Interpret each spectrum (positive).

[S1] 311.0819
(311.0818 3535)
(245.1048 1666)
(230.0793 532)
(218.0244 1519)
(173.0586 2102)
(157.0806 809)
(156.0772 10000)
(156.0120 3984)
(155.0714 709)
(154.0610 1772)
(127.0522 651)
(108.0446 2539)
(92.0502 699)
[M+H]+ of C12H14N4O4S, probably Sulfadimethoxine, COc1cc(NS(=O)(=O)c2ccc(N)cc2)nc(OC)n1. Class: Benzene and substituted derivatives. Confidence 0.79. tR 260 s.
Peaks:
m/z 92.0502 C6H6N+
m/z 108.0446 C6H6NO+
m/z 154.0610 C6H8N3O2+
m/z 155.0714 C8H11O3+
m/z 156.0120 C6H6NO2S+
m/z 156.0772 C6H10N3O2+
m/z 245.1048 C12H13N4O2+ (H2O2S lost)
m/z 311.0818 precursor
Ranked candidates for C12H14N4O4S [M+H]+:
Sulfadimethoxine, COc1cc(NS(=O)(=O)c2ccc(N)cc2)nc(OC)n1 (0.79)
sulphamoprine, COc1cc(OC)nc(NS(=O)(=O)c2ccc(N)cc2)n1 (0.09)
Sulfadoxine, COc1ncnc(NS(=O)(=O)c2ccc(N)cc2)c1OC (0.05)
something else (0.07)

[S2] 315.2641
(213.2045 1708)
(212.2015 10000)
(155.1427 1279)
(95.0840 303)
[M+H]+ of C17H34N2O3; best candidate, uncertain: 2-[3-(decanoylamino)propyl-dimethylazaniumyl]acetate, CCCCCCCCCC(=O)NCCC[N+](C)(C)CC(=O)[O-]. Confidence 0.54. tR 304 s.
Peaks:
m/z 155.1427 C10H19O+
m/z 212.2015 C13H26NO+
Ranked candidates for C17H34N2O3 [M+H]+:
2-[3-(decanoylamino)propyl-dimethylazaniumyl]acetate, CCCCCCCCCC(=O)NCCC[N+](C)(C)CC(=O)[O-] (0.54)
something else (0.46)

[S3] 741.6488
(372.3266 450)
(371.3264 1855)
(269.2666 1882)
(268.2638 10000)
Best ion formula, uncertain: C42H85N4O6+. Confidence 0.81. tR 401 s.
Peaks:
m/z 268.2638 C17H34NO+
m/z 372.3266 C25H42NO+
Ranked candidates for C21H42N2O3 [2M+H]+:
Myristamidopropyl betaine, CCCCCCCCCCCCCC(=O)NCCC[N+](C)(C)CC(=O)[O-] (0.30)
something else (0.70)

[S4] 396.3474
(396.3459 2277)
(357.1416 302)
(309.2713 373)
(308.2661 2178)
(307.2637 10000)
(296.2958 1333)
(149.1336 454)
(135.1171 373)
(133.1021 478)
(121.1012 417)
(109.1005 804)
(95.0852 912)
Best ion formula, uncertain: C24H46NO3+. Confidence 0.63. tR 456 s.
Peaks:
m/z 95.0852 C7H11+
m/z 109.1005 C8H13+
m/z 121.1012 C9H13+
m/z 133.1021 C10H13+
m/z 149.1336 C11H17+
m/z 296.2958 C19H38NO+
m/z 307.2637 C20H35O2+ (C4H11NO lost)
m/z 396.3459 precursor
Ranked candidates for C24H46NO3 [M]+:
CCCCCC=CCC=CCCCCCCCC(=O)OCC[N+](C)(C)CCO (in silico) (0.16)
something else (0.84)

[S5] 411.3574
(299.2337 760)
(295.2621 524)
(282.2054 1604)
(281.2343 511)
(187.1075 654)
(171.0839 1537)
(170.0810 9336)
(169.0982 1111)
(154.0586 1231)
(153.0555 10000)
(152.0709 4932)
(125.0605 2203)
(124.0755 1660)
Best ion formula, uncertain: C24H47N2O3+. Another ion of the same compound would help confirm this. Confidence 0.71. tR 460 s.
Peaks:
m/z 124.0755 C7H10NO+
m/z 125.0605 C7H9O2+
m/z 152.0709 C8H10NO2+
m/z 153.0555 C8H9O3+
m/z 169.0982 C8H13N2O2+
m/z 170.0810 C8H12NO3+
m/z 187.1075 C8H15N2O3+
m/z 282.2054 C16H28NO3+
m/z 295.2621 C19H35O2+
m/z 299.2337 C16H31N2O3+

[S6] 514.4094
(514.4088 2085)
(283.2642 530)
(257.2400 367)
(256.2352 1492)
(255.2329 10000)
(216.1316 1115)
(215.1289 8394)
Best ion formula, uncertain: C29H56NO6+. Confidence 0.74. tR 465 s.
Peaks:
m/z 215.1289 C11H19O4+
m/z 255.2329 C16H31O2+
m/z 283.2642 C18H35O2+
m/z 514.4088 precursor

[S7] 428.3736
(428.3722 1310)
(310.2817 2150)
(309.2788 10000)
Tentatively CCCCCCCCC=CCCCCCCCC(=O)OCC[N+](C)(CCO)CCO or a related isomer (C25H50NO4, [M]+). Confidence 0.59. tR 468 s.
Peaks:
m/z 309.2788 C20H37O2+
m/z 428.3722 precursor
Ranked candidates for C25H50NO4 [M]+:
CCCCCCCCC=CCCCCCCCC(=O)OCC[N+](C)(CCO)CCO (0.59)
something else (0.41)

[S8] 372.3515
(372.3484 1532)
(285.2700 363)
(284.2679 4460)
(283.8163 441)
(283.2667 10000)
Ion formula C22H46NO3+; adduct and structure open. Some main peaks are unassigned, so the spectrum may be mixed. tR 468 s.

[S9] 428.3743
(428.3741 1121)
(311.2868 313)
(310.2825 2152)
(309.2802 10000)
Tentatively CCCCCCCCC=CCCCCCCCC(=O)OCC[N+](C)(CCO)CCO or a related isomer (C25H50NO4, [M]+). Confidence 0.59. tR 470 s.
Peaks:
m/z 309.2802 C20H37O2+
m/z 428.3741 precursor
Ranked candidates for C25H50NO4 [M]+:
CCCCCCCCC=CCCCCCCCC(=O)OCC[N+](C)(CCO)CCO (0.59)
something else (0.41)

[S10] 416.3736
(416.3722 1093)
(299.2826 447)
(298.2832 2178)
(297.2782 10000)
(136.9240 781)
Ion formula C24H50NO4+; adduct and structure open. A better scan would help confirm this. Confidence 0.95. tR 476 s.
Peaks:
m/z 297.2782 C19H37O2+
m/z 416.3722 precursor

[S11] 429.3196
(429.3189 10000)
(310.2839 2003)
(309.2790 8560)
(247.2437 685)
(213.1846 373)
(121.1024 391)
Tentative formulas, best first: C24H45O6+ 0.55. If right, neutral C24H44O6, [M+H]+. Under C24H45O6+: peaks explained: 309.2790 C20H37O2+, 247.2437 C18H31+, 213.1846 C13H25O2+, 121.1024 C9H13+. tR 481 s.

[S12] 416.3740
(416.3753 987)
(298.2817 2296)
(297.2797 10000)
Best ion formula, uncertain: C24H50NO4+. Confidence 0.75. tR 481 s.
Peaks:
m/z 297.2797 C19H37O2+
m/z 416.3753 precursor
Ranked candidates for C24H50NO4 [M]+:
CCCCCCCCCCCCCCCCC(=O)OCC[N+](C)(CCO)CCO (in silico) (0.11)
something else (0.89)

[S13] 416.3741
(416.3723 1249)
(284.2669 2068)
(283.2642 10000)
Best ion formula, uncertain: C24H50NO4+. Confidence 0.71. tR 485 s.
Peaks:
m/z 283.2642 C18H35O2+
m/z 416.3723 precursor

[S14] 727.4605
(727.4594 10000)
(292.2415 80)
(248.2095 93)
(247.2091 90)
Tentatively CCCCCCCCCc1ccc(OCCOCCOCCOCCOCCOCCOCCOCCOCCOCCOCCO)cc1 or a related isomer (C37H68O12, [M+Na]+). Another ion of the same compound would help confirm this. Confidence 0.52. tR 487 s.

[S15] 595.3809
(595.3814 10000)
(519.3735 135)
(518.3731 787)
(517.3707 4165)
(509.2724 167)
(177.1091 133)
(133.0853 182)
Best ion formula, uncertain: C33H55O9+. A better scan would help confirm this. tR 489 s.

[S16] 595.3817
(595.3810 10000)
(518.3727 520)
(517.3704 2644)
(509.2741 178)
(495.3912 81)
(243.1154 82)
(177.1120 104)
Best ion formula, uncertain: C33H55O9+. A better scan would help confirm this. tR 490 s.

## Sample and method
Organism listed for the study: Homo sapiens
MS platform: maXis
Sample: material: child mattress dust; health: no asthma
Data set: Mattress Dust
